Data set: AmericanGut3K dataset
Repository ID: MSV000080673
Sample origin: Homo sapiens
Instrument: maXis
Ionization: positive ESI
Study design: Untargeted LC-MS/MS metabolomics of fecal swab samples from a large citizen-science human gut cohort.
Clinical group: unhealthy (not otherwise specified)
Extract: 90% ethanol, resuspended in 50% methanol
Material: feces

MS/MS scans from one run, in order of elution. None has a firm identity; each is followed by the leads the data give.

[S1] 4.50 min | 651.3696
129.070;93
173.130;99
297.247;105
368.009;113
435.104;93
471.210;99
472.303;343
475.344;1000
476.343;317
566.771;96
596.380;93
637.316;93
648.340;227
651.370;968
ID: Best ion formula, uncertain: C33H56NaO11+. A better scan would help confirm this.

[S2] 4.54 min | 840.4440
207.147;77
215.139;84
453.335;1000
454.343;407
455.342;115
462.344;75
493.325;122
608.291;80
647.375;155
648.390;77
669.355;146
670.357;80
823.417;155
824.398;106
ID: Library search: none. Formula: undetermined. Neutral losses: NH3 to 823.417.

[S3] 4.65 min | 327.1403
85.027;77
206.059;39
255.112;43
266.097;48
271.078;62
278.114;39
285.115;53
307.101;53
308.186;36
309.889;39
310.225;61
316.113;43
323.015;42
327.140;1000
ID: Best ion formula, uncertain: C14H24NaO7+. This ion alone may not settle the call.

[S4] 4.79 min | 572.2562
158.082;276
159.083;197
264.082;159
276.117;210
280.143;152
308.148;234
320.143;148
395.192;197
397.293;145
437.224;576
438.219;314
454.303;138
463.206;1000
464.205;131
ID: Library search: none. Formula: undetermined. Low-mass fragments fit 158.082 C7H12NO3+.

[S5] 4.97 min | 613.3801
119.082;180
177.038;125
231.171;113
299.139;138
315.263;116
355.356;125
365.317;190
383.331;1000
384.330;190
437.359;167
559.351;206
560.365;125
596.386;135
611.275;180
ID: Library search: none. Formula: undetermined.

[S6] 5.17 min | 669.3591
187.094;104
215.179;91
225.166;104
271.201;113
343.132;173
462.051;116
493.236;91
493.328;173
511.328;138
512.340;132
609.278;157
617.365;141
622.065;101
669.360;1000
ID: Ion formula C36H54NaO10+; adduct and structure open. This ion alone may not settle the call.

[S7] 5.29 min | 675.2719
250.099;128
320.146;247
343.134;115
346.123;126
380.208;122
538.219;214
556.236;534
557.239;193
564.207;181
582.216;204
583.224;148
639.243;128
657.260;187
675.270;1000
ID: Best ion formula, uncertain: C37H40FN2O9+.
Fragment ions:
- 675.270 = C37H40FN2O9+ precursor
- 657.260 = C37H38FN2O8+ (H2O lost)
- 639.243 = C37H37NO9+•
Candidates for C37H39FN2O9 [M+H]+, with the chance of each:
- 11% CC(C)c1c(C(=O)Nc2ccccc2)c(-c2ccccc2)c(-c2ccc(F)cc2)n1CCC(O)CC(O)CC(=O)OC(C)(C(=O)O)C(=O)O (in silico)
- 89% none of these

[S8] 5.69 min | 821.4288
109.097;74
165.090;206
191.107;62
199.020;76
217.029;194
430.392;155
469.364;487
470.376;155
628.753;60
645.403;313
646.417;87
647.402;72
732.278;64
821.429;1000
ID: Best ion formula, uncertain: C41H66NaO15+.
Fragment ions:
- 821.429 = C41H66NaO15+ precursor
- 647.402 = C33H59O12+
- 470.376 = C31H50O3+•
- 199.020 = C6H8NaO6+
- 191.107 = C12H15O2+
- 165.090 = C10H13O2+
